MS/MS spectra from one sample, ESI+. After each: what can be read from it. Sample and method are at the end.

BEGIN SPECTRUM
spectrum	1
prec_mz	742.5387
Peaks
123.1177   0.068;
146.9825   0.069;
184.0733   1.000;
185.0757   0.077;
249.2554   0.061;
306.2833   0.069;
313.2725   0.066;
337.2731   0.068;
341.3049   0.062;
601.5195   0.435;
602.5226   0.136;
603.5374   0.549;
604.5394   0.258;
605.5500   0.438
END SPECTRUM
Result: Neutral losses: C2H8NO4P to 601.5195. Small ions: 123.1177 C9H15+. Formula: undetermined. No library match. Observed at 10.3 min.

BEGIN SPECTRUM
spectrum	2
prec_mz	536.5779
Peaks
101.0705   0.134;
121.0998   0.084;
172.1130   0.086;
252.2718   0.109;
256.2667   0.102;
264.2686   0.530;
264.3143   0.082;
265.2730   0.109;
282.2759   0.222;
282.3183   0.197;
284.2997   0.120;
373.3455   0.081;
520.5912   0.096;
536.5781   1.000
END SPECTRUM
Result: Best ion formula, uncertain: C36H74NO+. This scan alone may not settle the call. Observed at 10.3 min.

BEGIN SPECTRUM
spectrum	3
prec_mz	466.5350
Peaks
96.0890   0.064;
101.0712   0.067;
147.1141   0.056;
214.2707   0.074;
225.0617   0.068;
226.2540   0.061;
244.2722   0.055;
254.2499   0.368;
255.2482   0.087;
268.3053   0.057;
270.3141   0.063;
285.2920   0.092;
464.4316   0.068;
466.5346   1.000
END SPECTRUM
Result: Best ion formula, uncertain: C32H68N+. Observed at 10.4 min.

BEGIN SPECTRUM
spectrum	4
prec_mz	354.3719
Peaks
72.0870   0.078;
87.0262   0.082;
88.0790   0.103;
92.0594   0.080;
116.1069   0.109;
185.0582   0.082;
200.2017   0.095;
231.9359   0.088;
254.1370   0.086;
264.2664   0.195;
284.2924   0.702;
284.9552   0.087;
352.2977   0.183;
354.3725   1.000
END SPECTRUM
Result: The ion is C23H48NO+. This scan alone may not settle the call. Observed at 10.5 min.

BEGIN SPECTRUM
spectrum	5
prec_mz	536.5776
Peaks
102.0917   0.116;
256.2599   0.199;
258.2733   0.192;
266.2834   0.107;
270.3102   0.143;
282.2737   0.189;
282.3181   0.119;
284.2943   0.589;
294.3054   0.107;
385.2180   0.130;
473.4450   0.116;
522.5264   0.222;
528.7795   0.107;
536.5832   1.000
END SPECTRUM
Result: Small ions: 102.0917 C5H12NO+. Formula: undetermined. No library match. Observed at 10.6 min.

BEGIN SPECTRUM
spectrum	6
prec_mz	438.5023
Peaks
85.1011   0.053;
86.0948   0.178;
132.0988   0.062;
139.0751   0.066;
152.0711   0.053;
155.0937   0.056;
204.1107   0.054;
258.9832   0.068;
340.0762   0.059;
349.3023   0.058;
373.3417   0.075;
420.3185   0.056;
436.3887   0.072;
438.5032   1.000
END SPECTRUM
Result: Best ion formula, uncertain: C30H64N+. This scan alone may not settle the call. Observed at 11.0 min.

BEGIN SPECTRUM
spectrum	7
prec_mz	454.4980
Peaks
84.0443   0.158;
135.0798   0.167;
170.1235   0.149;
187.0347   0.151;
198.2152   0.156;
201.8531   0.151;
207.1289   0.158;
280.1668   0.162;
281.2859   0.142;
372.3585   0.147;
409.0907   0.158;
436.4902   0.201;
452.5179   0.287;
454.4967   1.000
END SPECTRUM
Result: The ion is C30H64NO+. This scan alone may not settle the call. Some main peaks are unassigned, so the spectrum may be mixed. Observed at 11.4 min.

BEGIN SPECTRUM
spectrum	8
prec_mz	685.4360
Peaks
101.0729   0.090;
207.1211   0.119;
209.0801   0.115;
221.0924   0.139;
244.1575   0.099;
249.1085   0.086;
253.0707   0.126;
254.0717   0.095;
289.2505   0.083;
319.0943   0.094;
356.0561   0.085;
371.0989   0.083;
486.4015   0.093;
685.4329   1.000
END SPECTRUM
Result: The ion is C42H63NaO4P+. Another ion of the same compound would help confirm this. Observed at 11.6 min.

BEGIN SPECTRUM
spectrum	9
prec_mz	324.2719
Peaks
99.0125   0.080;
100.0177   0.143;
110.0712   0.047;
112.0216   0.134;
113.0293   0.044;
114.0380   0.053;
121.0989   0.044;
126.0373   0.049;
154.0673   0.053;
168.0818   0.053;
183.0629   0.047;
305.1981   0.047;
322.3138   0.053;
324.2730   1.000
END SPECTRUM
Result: Small ions: 110.0712 C5H8N3+. Commonly read as 110.0712 (histidine immonium), though other structures fit. Formula: undetermined. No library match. Observed at 11.6 min.

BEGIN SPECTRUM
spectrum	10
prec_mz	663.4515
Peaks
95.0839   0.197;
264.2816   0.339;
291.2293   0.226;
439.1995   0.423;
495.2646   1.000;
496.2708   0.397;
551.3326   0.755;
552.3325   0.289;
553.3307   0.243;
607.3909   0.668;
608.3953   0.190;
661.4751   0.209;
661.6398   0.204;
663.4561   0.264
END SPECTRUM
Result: Neutral losses: C4H8 to 607.3909. Fragment formulas: 607.3909 C38H56O4P+, 495.2646 C30H40O4P+. Tentatively Tris(2,4-di-tert-butylphenyl)phosphate, CC(C)(C)c1ccc(OP(=O)(Oc2ccc(C(C)(C)C)cc2C(C)(C)C)Oc2ccc(C(C)(C)C)cc2C(C)(C)C)c(C(C)(C)C)c1 or a related isomer (C42H63O4P, [M+H]+). Observed at 11.7 min.

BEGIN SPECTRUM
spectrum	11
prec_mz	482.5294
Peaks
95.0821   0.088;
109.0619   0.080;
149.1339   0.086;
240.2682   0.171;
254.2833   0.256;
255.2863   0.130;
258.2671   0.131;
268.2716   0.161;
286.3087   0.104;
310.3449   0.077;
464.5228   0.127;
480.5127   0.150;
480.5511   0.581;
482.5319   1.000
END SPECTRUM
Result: Best ion formula, uncertain: C32H68NO+. This scan alone may not settle the call. Observed at 11.8 min.

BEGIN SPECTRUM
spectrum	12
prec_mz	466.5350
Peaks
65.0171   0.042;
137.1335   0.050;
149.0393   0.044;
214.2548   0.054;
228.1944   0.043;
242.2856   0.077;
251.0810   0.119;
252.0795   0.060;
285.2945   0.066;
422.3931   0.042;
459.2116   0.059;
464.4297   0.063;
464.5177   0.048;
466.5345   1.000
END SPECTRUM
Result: Best ion formula, uncertain: C32H68N+. Observed at 11.8 min.

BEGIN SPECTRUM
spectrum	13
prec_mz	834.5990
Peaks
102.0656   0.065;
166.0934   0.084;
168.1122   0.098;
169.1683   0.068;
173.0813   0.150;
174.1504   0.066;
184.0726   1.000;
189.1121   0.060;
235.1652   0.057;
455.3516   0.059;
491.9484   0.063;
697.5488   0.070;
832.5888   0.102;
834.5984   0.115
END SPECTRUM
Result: Best ion formula, uncertain: C48H85NO8P+. Class: Glycerophospholipids. Observed at 11.9 min.

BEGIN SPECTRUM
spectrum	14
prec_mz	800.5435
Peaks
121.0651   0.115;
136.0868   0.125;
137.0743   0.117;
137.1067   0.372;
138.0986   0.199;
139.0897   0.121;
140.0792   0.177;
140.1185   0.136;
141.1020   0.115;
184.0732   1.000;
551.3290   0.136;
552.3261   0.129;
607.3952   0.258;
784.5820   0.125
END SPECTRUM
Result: Small ions: 140.1185 C7H14N3+, 136.0868 C7H10N3+, 121.0651 C8H9O+. Formula: undetermined. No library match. Observed at 11.9 min.

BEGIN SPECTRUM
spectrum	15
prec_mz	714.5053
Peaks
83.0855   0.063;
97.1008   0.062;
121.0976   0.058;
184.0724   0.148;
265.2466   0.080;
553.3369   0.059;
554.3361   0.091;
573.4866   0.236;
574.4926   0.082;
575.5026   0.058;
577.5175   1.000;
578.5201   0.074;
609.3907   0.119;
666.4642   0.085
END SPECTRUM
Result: Neutral losses: C2H8NO4P to 573.4866. Best ion formula, uncertain: C39H73NO8P+. Class: Glycerophospholipids. Observed at 12.0 min.

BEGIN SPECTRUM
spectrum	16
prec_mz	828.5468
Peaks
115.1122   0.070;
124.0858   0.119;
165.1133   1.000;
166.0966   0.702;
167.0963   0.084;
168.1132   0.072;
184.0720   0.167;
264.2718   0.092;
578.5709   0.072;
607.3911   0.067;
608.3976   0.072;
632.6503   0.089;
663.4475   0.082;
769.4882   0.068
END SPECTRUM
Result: Small ions: 168.1132 C8H14N3O+, 115.1122 C7H15O+. Formula: undetermined. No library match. Observed at 12.1 min.

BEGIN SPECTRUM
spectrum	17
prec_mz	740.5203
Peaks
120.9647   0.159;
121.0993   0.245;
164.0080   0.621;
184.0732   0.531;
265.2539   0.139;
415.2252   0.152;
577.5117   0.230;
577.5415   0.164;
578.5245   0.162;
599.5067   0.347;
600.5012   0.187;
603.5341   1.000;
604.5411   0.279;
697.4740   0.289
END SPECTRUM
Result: Assigned ions: 603.5341 C37H72NaO4+, 600.5012 C38H66NO4+, 415.2252 C21H36O6P+, 164.0080 C2H8NNaO4P+. Best ion formula, uncertain: C39H76NNaO8P+. Class: Glycerophospholipids. Observed at 12.3 min.

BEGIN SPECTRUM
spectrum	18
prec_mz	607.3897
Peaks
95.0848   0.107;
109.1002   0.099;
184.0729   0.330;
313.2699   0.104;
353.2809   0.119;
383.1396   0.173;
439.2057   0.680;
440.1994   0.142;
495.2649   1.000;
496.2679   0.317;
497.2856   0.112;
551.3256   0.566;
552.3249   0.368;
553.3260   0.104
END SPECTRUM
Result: Formula: undetermined. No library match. Observed at 12.3 min.

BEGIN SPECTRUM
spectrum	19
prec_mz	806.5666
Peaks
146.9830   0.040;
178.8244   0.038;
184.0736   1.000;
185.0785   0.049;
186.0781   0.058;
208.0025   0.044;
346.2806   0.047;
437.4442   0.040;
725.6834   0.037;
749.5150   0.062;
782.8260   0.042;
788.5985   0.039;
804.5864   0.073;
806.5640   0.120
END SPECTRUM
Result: Likely formula C46H80NO8P ([M+H]+, ion C46H81NO8P+). Class: Glycerophospholipids. Observed at 12.3 min.

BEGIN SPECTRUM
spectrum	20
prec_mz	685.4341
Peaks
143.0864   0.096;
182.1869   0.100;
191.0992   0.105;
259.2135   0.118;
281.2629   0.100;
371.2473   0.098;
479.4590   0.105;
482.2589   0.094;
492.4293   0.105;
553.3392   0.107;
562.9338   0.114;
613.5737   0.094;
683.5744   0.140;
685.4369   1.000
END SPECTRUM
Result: The ion is C42H63NaO4P+. Another ion of the same compound would help confirm this. Observed at 12.3 min.

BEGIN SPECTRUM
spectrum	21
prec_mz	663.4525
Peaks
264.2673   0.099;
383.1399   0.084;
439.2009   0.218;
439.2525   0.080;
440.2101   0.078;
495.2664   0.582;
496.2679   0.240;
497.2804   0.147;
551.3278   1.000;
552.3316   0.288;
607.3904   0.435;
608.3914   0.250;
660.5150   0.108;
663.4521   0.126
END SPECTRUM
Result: Neutral losses: C4H8 to 607.3904. Main product ions: 607.3904 C38H56O4P+, 551.3278 C34H48O4P+, 495.2664 C30H40O4P+. [M+H]+ of C42H63O4P, probably Tris(2,4-di-tert-butylphenyl)phosphate, CC(C)(C)c1ccc(OP(=O)(Oc2ccc(C(C)(C)C)cc2C(C)(C)C)Oc2ccc(C(C)(C)C)cc2C(C)(C)C)c(C(C)(C)C)c1. Class: Organic phosphoric acids and derivatives. Observed at 12.4 min.
Ranked candidates for C42H63O4P [M+H]+: 78% Tris(2,4-di-tert-butylphenyl)phosphate, CC(C)(C)c1ccc(OP(=O)(Oc2ccc(C(C)(C)C)cc2C(C)(C)C)Oc2ccc(C(C)(C)C)cc2C(C)(C)C)c(C(C)(C)C)c1 | 22% something else

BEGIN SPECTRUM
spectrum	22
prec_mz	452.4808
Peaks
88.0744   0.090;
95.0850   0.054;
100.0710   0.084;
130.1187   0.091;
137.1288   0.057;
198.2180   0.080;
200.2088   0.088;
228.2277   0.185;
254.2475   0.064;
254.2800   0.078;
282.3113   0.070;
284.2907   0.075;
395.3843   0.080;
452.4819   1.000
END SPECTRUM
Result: Best ion formula, uncertain: C30H62NO+. This scan alone may not settle the call. Observed at 12.4 min.

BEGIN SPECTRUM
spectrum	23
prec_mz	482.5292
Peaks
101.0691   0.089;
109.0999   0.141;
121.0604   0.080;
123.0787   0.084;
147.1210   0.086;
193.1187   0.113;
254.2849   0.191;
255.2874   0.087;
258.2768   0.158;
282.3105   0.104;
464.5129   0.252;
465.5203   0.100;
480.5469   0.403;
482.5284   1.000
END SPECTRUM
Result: Best ion formula, uncertain: C32H68NO+. This scan alone may not settle the call. Observed at 12.5 min.

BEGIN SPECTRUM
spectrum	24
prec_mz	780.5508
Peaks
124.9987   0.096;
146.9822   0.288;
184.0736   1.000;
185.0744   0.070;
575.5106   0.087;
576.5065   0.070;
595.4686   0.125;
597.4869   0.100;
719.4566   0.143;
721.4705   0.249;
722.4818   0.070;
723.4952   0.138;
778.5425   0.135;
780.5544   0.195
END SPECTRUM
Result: Fragments: 723.4952 C41H72O8P+, 595.4686 C32H68O7P+. Probably PC 36:5, C44H78NO8P, as [M+H]+. Observed at 12.6 min.

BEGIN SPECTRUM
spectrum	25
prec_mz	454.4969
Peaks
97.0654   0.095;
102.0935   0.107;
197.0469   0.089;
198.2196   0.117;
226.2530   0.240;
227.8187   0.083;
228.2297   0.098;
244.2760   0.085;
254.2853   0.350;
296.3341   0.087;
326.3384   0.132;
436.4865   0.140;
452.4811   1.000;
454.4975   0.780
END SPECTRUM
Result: Neutral losses: H2O to 436.4865. Best ion formula, uncertain: C30H64NO+. This scan alone may not settle the call. Observed at 12.9 min.

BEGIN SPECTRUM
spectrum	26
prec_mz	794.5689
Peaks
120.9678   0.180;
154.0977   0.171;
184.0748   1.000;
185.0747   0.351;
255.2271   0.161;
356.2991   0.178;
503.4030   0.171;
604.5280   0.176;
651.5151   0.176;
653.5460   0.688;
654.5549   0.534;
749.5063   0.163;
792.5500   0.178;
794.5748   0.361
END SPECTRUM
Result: Best ion formula, uncertain: C45H81NO8P+. Observed at 12.9 min.

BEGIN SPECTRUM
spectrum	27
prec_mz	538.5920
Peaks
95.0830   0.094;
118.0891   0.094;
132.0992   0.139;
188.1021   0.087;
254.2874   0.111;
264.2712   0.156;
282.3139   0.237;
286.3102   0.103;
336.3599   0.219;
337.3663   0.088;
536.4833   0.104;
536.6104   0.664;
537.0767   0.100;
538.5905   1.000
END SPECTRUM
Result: Best ion formula, uncertain: C36H76NO+. Observed at 13.0 min.

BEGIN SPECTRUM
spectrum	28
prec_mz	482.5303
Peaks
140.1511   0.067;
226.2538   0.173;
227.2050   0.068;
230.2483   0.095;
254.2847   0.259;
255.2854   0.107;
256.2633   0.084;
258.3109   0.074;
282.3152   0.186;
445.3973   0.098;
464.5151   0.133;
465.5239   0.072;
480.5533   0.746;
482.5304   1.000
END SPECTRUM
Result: Best ion formula, uncertain: C32H68NO+. This scan alone may not settle the call. Observed at 13.0 min.

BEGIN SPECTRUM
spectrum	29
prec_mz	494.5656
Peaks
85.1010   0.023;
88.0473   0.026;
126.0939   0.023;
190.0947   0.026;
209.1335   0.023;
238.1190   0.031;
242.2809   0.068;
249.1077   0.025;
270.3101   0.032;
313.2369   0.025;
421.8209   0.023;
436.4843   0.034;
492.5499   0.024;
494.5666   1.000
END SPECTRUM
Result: Best ion formula, uncertain: C34H72N+. Observed at 13.2 min.

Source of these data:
Organism listed for the study: Homo sapiens
Mass spectrometer: maXis
Run details: food sample: FF13; material: fermented food
Project: CF Sputum vs. Food
Keywords: sputum
